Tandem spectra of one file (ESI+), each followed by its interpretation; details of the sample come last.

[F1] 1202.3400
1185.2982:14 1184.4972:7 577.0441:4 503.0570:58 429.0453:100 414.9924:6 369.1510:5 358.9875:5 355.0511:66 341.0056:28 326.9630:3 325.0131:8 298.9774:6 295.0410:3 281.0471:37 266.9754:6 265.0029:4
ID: Likely siloxane background ion. This scan alone may not settle the call. Confidence 0.93. RT 25.7 min.

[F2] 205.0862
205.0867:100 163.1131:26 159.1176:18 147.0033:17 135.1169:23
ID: Ion formula probably C12H13O3+. This scan alone may not settle the call. RT 24.8 min.

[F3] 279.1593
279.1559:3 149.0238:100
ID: Likely formula C16H22O4 ([M+H]+, ion C16H23O4+). Class: Benzene and substituted derivatives. Confidence 0.82. RT 25.6 min.
Structure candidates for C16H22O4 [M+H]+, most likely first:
  Octyl hydrogen phthalate, CCCCCCCCOC(=O)c1ccccc1C(=O)O (28%)
  Dibutyl phthalate, CCCCOC(=O)c1ccccc1C(=O)OCCCC (7%)
  Diisobutyl phthalate, CC(C)COC(=O)c1ccccc1C(=O)OCC(C)C (7%)
  none of these (58%)
Assigned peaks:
  149.0238 = C8H5O3+ (C8H18O lost)

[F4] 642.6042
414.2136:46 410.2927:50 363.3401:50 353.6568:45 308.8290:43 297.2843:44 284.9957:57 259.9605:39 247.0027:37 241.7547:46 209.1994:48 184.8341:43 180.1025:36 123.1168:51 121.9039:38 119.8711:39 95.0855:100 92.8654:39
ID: The ion is C39H80NO5+. RT 24.9 min.

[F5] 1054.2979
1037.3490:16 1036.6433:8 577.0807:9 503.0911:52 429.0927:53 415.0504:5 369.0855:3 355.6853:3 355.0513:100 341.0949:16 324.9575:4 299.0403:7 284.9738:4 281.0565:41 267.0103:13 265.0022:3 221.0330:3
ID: Likely siloxane background ion. This scan alone may not settle the call. Confidence 0.93. RT 25.0 min.

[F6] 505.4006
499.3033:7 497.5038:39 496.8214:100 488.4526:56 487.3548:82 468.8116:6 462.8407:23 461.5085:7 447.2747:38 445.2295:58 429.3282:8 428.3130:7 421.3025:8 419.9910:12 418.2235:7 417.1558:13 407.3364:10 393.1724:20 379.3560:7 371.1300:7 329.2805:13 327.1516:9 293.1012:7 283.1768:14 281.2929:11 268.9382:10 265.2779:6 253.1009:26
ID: Ion formula probably C30H53N2O4+. This scan alone may not settle the call. RT 25.2 min.

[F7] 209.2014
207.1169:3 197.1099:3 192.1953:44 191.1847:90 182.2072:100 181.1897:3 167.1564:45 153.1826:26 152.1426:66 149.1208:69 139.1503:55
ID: The ion is C13H25N2+. This scan alone may not settle the call. RT 25.8 min.

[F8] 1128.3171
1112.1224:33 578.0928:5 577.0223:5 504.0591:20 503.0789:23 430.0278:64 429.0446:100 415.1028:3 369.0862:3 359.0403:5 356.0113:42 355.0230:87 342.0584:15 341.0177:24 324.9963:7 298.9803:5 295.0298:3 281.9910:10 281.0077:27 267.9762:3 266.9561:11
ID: Likely siloxane background ion. This scan alone may not settle the call. Confidence 0.93. RT 25.4 min.

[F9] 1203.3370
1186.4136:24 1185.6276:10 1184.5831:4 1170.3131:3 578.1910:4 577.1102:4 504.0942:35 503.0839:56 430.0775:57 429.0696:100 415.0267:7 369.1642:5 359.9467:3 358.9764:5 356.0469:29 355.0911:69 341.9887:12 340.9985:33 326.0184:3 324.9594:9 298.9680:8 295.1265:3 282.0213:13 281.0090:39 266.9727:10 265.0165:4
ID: Likely siloxane background ion. This scan alone may not settle the call. Confidence 0.93. RT 25.7 min.

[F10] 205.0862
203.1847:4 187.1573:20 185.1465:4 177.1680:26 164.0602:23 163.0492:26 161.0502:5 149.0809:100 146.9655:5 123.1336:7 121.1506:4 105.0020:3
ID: Ion formula probably C12H13O3+. This scan alone may not settle the call. Some main peaks are unassigned, so the spectrum may be mixed. RT 24.9 min.

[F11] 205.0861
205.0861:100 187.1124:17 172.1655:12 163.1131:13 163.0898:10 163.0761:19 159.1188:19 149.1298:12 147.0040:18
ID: Ion formula probably C12H13O3+. This scan alone may not settle the call. RT 25.2 min.

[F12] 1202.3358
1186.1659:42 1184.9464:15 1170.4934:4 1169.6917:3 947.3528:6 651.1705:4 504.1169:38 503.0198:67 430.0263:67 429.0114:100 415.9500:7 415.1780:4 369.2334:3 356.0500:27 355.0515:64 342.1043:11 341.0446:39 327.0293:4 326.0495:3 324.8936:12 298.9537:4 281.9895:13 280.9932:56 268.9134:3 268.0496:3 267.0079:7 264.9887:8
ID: Likely siloxane background ion. This scan alone may not settle the call. Confidence 0.93. RT 25.9 min.

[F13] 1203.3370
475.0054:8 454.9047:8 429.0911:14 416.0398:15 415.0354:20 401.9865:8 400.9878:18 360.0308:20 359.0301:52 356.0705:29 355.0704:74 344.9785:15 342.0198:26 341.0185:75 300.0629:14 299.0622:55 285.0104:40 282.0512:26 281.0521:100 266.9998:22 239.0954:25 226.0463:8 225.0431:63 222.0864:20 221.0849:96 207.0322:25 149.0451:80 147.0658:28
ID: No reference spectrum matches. No formula scored well. By mass alone: 149.0451 C5H9O5+, 147.0658 C6H11O4+. RT 25.7 min.

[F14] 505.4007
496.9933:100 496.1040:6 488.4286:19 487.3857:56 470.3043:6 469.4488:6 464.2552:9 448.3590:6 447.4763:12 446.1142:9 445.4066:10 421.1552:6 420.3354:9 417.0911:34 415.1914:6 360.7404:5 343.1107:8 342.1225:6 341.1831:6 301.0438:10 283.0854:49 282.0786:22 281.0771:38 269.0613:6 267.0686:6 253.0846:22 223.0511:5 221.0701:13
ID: Ion formula probably C30H53N2O4+. RT 25.8 min.

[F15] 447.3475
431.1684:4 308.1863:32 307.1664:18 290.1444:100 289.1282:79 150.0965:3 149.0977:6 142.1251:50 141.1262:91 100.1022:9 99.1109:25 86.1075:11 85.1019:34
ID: Ion formula probably C28H47O4+. Some main peaks are unassigned, so the spectrum may be mixed. RT 25.8 min.

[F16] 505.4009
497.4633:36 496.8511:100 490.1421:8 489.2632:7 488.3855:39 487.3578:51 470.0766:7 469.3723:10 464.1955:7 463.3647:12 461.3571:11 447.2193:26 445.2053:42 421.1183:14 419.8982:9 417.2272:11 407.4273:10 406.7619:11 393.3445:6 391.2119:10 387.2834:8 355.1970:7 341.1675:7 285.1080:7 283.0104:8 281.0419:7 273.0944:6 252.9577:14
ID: Ion formula probably C30H53N2O4+. This scan alone may not settle the call. RT 24.8 min.

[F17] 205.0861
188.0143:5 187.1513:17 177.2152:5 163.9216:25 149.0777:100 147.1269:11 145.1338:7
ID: Ion formula probably C12H13O3+. This scan alone may not settle the call. Some main peaks are unassigned, so the spectrum may be mixed. RT 25.6 min.

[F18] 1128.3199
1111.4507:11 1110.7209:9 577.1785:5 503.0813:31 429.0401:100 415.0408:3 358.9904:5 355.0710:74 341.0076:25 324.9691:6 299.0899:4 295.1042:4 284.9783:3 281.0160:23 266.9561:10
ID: Likely siloxane background ion. This scan alone may not settle the call. Confidence 0.93. RT 25.4 min.

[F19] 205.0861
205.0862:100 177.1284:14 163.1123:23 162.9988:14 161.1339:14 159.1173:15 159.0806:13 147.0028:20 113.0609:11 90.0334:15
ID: Ion formula probably C12H13O3+. This scan alone may not settle the call. RT 25.6 min.

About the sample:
Organism or sample type: Homo sapiens
MS platform: LTQ Velos ETD
Sample: method: LC-MS/MS lipidomics, positive mode; material: cerebrospinal fluid; clinical group: reference population, no known metabolic disease
Dataset: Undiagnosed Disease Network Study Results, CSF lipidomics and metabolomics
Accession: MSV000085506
